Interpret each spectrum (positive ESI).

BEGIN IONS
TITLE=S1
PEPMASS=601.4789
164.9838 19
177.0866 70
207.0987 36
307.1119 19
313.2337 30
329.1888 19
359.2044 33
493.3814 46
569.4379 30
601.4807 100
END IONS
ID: No annotation. It comes off at 535 s.

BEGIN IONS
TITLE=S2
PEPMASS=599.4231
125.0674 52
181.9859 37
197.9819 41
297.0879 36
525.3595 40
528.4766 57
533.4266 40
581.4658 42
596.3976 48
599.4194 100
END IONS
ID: Unknown. It comes off at 556 s.

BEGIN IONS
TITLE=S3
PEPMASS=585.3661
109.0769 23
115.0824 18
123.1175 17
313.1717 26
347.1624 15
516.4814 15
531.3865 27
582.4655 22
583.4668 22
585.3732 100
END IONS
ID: Small ions: 123.1175 C9H15+, 109.0769 C6H9N2+. It comes off at 563 s.

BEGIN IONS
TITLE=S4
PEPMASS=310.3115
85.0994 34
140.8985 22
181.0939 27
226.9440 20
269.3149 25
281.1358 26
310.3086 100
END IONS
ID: Tentative composition C20H40NO+. It comes off at 596 s.

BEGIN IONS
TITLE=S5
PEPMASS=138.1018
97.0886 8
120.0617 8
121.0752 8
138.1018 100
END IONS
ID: Likely formula C7H11N3 ([M+H]+, ion C7H12N3+). A better scan would help confirm this. It comes off at 597 s.
Peak formulas, by exact mass: 121.0752 C7H9N2+ (NH3 lost); 138.1018 C7H12N3+ precursor

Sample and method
Organism or sample type: Homo sapiens
MS platform: maXis
Study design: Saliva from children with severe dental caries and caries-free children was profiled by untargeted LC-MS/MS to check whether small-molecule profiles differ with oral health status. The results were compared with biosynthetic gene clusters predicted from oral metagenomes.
Clinical group: healthy, caries free
Method: C18 reverse phase, ESI positive, maXis
Extract: methanol-water (4:1)
Material: saliva
Dentition stage: Primary
Data set: Children Saliva
